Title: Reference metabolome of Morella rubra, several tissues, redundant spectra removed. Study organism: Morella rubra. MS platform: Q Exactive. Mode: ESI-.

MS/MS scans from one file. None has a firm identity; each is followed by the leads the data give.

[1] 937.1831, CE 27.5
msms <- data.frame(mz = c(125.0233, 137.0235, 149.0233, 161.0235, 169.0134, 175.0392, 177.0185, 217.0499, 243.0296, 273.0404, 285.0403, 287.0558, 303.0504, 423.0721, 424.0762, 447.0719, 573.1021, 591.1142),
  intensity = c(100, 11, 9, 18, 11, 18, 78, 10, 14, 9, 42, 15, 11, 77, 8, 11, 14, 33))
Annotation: Likely formula C47H38O21 ([M-H]-, ion C47H37O21-).

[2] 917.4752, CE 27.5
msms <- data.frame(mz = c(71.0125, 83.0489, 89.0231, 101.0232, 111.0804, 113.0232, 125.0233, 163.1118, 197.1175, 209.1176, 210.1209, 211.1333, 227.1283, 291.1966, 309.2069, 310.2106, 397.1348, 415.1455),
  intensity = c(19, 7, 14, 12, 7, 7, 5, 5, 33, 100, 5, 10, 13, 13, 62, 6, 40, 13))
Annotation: Ion formula probably C45H73O19-.

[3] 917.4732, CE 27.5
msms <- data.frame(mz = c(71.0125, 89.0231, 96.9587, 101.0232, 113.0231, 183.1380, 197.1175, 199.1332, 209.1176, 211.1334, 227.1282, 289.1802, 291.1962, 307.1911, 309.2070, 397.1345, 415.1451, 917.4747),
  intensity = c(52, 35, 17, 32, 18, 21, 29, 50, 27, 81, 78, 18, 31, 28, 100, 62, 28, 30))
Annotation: Ion formula probably C45H73O19-.

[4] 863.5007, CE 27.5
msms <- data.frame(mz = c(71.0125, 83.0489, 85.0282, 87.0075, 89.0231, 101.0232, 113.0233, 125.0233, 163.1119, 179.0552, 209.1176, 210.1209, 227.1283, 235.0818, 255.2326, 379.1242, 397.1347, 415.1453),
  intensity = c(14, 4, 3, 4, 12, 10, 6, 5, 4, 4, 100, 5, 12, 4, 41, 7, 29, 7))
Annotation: Ion formula probably C43H75O17-.

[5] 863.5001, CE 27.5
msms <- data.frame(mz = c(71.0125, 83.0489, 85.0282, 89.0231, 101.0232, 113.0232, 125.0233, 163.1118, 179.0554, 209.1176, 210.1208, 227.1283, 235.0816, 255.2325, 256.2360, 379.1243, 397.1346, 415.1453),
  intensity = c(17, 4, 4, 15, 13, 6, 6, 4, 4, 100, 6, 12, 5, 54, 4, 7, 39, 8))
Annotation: Ion formula probably C43H75O17-.

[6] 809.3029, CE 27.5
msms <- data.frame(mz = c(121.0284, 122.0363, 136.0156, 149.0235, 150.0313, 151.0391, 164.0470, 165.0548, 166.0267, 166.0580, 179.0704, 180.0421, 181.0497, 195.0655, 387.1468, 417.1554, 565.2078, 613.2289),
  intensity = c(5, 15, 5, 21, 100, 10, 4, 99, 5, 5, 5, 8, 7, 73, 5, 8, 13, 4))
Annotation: Low-mass fragments fit 150.0313 C6H4N3O2-, 122.0363 C5H4N3O-. Formula: undetermined. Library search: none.

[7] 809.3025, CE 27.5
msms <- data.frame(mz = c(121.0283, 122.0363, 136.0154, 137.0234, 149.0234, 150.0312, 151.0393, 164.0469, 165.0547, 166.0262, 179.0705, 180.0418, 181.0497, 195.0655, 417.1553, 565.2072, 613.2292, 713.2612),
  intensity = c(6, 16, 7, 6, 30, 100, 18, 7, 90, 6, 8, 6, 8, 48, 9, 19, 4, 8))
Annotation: Low-mass fragments fit 166.0262 C6H4N3O3-, 150.0312 C6H4N3O2-, 122.0363 C5H4N3O-. Formula: undetermined. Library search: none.

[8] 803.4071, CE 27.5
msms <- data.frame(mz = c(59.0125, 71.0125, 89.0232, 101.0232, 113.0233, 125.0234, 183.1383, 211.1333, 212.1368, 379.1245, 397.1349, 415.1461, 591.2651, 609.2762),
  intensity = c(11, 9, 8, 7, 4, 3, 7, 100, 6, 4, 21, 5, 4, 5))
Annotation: Likely formula C39H64O17 ([M-H]-, ion C39H63O17-).

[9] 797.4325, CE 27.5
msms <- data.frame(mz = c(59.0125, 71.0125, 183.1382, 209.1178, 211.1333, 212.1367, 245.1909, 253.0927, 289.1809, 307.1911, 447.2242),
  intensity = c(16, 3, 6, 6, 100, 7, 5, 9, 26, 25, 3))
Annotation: Ion formula probably C41H65O15-.

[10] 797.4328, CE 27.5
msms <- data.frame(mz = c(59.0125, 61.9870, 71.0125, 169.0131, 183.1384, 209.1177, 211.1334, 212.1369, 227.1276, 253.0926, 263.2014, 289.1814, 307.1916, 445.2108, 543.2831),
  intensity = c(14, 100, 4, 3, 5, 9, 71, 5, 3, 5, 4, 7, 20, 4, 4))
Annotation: Ion formula probably C41H65O15-.

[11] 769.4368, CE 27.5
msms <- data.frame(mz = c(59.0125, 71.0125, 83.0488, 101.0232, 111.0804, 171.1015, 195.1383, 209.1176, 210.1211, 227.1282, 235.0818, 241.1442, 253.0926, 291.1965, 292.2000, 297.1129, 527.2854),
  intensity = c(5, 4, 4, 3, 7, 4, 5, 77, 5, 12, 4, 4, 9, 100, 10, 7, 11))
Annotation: A weak lead: MGDG 31:5;O4, C40H66O14, [M-H]-.

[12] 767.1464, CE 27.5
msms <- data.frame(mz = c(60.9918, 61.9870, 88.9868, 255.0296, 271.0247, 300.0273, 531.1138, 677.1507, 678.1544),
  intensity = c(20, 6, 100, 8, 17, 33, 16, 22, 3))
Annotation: Ion formula probably C36H31O19-.

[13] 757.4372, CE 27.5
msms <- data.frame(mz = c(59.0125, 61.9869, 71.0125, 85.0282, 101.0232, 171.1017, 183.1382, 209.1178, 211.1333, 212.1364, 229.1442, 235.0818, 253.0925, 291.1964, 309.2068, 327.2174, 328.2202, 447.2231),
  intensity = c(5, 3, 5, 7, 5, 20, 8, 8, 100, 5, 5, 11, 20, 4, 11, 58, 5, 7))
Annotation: Ion formula probably C39H65O14-.

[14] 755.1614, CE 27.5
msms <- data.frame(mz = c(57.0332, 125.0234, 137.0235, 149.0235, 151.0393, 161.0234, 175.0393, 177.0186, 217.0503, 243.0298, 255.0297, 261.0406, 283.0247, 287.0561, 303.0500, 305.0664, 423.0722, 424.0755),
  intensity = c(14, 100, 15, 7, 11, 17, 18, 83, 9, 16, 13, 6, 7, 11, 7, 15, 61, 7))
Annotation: Likely formula C39H32O16 ([M-H]-, ion C39H31O16-).

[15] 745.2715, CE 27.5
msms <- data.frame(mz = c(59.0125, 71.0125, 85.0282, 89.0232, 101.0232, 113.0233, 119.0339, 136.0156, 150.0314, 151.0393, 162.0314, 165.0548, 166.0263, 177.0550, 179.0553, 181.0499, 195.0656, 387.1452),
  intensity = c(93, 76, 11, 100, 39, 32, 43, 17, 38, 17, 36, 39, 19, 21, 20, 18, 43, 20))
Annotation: Low-mass fragments fit 166.0263 C6H4N3O3-, 150.0314 C6H4N3O2-. Formula: undetermined. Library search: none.
